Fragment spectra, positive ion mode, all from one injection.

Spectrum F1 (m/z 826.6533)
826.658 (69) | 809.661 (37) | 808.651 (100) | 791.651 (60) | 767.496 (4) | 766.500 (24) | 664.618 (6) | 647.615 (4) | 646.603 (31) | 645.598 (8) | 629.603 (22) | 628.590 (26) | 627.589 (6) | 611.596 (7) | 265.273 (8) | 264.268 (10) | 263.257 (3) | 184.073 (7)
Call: Losses from the precursor: H2O to 808.651. Best ion formula, uncertain: C48H90NO9+. What was isolated is the M+2 isotope of that ion. Retention time: 7.5 min.

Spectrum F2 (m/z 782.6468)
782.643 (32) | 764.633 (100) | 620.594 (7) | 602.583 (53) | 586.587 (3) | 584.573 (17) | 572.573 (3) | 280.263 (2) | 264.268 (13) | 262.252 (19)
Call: Composition C46H88NO8+; not identified further. Class: Sphingolipids. (p = 1.00). Retention time: 7.5 min.

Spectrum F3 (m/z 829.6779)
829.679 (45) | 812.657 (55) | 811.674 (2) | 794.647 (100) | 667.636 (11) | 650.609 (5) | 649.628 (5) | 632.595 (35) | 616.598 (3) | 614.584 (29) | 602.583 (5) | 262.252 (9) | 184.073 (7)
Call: Losses from the precursor: NH3 to 812.657, H2O + NH3 to 794.647. Best ion formula, uncertain: C47H94N2O7P+. Another ion of the same compound would help confirm this. (p = 0.55). Retention time: 7.7 min.

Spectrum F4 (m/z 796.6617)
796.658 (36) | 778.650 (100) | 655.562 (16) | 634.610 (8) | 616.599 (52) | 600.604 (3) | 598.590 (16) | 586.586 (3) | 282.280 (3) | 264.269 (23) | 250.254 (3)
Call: Losses from the precursor: C6H12O6 to 616.599. Composition C47H90NO8+; not identified further. Retention time: 7.7 min.

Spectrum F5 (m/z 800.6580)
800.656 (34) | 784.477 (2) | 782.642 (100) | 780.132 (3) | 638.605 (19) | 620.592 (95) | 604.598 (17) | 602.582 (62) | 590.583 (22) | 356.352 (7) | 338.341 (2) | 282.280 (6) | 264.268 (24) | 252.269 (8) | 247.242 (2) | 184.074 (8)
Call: Composition C46H90NO9+; not identified further. Class: Fatty Acyls. (p = 1.00). Retention time: 7.7 min.

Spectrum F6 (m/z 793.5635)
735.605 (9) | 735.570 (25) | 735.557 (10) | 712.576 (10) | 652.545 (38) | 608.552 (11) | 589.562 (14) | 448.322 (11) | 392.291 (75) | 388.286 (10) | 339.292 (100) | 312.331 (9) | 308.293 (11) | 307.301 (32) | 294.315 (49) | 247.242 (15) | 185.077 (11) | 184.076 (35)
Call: Losses from the precursor: C2H8NO4P to 652.545. Best ion formula, uncertain: C41H82N2O10P+. (p = 0.66). Retention time: 7.8 min.

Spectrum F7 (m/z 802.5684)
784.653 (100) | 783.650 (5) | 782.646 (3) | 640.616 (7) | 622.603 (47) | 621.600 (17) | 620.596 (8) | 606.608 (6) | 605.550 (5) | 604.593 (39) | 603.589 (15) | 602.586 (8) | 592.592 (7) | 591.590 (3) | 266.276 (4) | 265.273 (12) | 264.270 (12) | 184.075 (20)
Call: Composition C45H82NNaO7P+; not identified further. Another ion of the same compound would help confirm this. Retention time: 7.8 min.

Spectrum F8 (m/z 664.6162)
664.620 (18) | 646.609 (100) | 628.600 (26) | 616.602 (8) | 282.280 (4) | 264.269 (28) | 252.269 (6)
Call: Losses from the precursor: H2O to 646.609, 2 H2O to 628.600. Tentatively the lipid Cer 42:2;O3 (C42H81NO4, [M+H]+). (p = 0.63). Retention time: 7.8 min.

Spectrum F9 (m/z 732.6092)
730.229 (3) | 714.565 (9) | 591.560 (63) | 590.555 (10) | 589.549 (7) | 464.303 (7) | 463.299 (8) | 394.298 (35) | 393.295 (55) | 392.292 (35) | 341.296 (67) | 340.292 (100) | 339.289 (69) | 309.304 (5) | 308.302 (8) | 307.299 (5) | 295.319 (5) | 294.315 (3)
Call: Best ion formula, uncertain: C43H83NNaO6+. Another ion of the same compound would help confirm this. (p = 0.79). Retention time: 7.8 min.

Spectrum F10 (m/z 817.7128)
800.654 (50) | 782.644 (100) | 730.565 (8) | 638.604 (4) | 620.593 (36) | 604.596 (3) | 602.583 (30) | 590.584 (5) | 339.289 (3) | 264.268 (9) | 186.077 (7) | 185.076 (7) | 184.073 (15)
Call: Best ion formula, uncertain: C47H98N2O6P+. Retention time: 7.9 min.

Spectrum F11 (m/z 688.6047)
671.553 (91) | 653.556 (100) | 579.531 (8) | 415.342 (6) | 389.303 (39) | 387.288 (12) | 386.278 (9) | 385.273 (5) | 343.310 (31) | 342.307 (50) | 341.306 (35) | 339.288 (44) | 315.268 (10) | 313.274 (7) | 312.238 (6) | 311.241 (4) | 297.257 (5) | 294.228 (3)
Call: Best ion formula, uncertain: C40H82NO7+. A better scan would help confirm this. Retention time: 8.0 min.

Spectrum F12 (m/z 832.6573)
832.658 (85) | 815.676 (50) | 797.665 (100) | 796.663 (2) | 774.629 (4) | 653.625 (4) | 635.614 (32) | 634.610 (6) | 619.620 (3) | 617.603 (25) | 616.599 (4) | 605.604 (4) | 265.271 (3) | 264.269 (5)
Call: Best ion formula, uncertain: C48H91NNaO8+. Much of the strong signal is not assigned to this ion. Retention time: 8.0 min.

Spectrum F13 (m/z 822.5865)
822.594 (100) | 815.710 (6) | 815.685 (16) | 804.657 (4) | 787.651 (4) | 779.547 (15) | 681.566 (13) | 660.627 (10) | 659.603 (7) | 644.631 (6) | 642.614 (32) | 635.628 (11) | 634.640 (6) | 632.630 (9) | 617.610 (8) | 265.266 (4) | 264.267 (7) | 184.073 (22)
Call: Best ion formula, uncertain: C45H86NNaO8P+. Another ion of the same compound would help confirm this. (p = 0.74). Retention time: 8.1 min.

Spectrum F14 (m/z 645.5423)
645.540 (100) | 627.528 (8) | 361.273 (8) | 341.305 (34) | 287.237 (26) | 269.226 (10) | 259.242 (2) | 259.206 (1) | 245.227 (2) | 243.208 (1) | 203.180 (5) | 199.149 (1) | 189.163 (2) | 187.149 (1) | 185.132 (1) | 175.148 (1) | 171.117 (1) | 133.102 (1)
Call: Best ion formula, uncertain: C41H73O5+. Retention time: 8.1 min.

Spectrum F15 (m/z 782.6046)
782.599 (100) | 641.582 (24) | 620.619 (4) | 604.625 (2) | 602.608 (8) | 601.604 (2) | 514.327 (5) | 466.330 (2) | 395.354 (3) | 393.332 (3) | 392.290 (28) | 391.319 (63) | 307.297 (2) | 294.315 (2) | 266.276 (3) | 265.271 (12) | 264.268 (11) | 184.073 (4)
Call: No confident formula. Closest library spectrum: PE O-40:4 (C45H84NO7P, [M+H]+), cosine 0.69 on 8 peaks; too weak to name it. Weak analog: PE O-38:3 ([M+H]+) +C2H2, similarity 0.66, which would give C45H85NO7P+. Retention time: 8.2 min.

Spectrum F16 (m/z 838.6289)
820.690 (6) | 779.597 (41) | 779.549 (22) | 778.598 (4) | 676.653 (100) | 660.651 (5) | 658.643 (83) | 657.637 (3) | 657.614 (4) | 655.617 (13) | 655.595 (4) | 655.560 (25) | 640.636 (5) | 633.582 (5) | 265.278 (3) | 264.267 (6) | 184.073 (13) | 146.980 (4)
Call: Probably PC 38:1, C46H90NO8P, as [M+Na]+. (p = 0.83). Retention time: 8.2 min.

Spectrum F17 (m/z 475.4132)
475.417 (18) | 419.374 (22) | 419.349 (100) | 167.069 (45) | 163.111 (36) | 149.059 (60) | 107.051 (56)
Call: Tentatively octadecyl 3-(3-tert-butyl-4-hydroxyphenyl)propanoate, CCCCCCCCCCCCCCCCCCOC(=O)CCc1ccc(O)c(C(C)(C)C)c1 or a related isomer (C31H54O3, [M+H]+). (p = 0.58). Retention time: 8.3 min.
Chance of each structure for C31H54O3 [M+H]+: octadecyl 3-(3-tert-butyl-4-hydroxyphenyl)propanoate, CCCCCCCCCCCCCCCCCCOC(=O)CCc1ccc(O)c(C(C)(C)C)c1 0.58; tetradecyl 3-(3,5-ditert-butyl-4-hydroxyphenyl)propanoate, CCCCCCCCCCCCCCOC(=O)CCc1cc(C(C)(C)C)c(O)c(C(C)(C)C)c1 0.06; octadecan-2-yl 3-(3-tert-butyl-4-hydroxyphenyl)propanoate, CCCCCCCCCCCCCCCCC(C)OC(=O)CCc1ccc(O)c(C(C)(C)C)c1 0.04; octadecyl 3-(2-tert-butyl-4-hydroxyphenyl)propanoate, CCCCCCCCCCCCCCCCCCOC(=O)CCc1ccc(O)cc1C(C)(C)C 0.04; something else 0.28

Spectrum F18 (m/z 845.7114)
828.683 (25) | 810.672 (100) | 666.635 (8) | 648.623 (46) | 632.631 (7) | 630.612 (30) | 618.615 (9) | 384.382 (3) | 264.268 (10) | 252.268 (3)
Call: Composition C48H97N2O9+; not identified further. Retention time: 8.3 min.

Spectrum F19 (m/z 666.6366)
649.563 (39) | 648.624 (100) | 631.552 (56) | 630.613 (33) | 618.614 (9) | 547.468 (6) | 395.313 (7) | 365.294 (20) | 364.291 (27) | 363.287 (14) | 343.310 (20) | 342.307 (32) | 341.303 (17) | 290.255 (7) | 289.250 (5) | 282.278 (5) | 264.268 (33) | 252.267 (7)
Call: Best ion formula, uncertain: C42H84NO4+. A better scan would help confirm this. Retention time: 8.3 min.

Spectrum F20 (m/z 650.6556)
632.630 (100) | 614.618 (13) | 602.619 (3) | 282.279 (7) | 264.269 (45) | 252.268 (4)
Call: Tentative formulas, best first: C46H84N+, score 0.56. The first would be C46H80 as [M+NH4]+. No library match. Retention time: 8.4 min.

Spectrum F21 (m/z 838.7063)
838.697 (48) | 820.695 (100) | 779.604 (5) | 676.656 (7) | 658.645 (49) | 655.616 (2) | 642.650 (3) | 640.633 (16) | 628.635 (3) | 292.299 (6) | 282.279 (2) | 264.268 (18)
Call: Losses from the precursor: C6H12O6 to 658.645. Composition C50H96NO8+; not identified further. Retention time: 8.4 min.

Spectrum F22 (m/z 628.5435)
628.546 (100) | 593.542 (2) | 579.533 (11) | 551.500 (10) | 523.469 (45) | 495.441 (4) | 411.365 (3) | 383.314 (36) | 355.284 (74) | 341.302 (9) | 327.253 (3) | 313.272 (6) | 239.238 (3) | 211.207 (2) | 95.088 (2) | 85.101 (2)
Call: Tentative formulas, best first: C37H74NO6+, score 0.28. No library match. Retention time: 8.4 min.

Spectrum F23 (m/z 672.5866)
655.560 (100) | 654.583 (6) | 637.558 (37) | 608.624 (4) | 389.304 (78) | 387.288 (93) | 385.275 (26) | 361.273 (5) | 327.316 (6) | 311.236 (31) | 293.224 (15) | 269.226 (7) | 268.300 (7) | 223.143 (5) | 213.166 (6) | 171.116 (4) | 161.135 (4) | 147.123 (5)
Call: Losses from the precursor: H2O + NH3 to 637.558. Composition C43H78NO4+; not identified further. Class: Glycerolipids. (p = 0.98). Retention time: 8.5 min.

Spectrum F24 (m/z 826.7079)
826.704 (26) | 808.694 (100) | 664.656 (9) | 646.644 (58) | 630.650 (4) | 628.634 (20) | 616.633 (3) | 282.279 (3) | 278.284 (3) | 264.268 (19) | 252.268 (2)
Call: Main product ions: 664.656 C43H86NO3+, 264.268 C18H34N+. Composition C49H96NO8+; not identified further. Retention time: 8.7 min.

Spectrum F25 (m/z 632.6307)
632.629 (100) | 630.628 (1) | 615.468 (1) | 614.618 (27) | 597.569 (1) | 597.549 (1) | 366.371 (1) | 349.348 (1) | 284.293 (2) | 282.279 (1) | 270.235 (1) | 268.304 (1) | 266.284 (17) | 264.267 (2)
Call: Fragments: 366.371 C24H48NO+, 284.293 C18H38NO+, 266.284 C18H36N+, 264.267 C18H34N+. Composition C42H82NO2+; not identified further. Retention time: 8.7 min.

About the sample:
Organism: Mus musculus
Material: sciatic nerve
Time: 36 weeks of age
Genotype: wild type
Strain: BL6 (C57BL/6J)
Method: QTOF positive mode
Treatment: control diet
Study: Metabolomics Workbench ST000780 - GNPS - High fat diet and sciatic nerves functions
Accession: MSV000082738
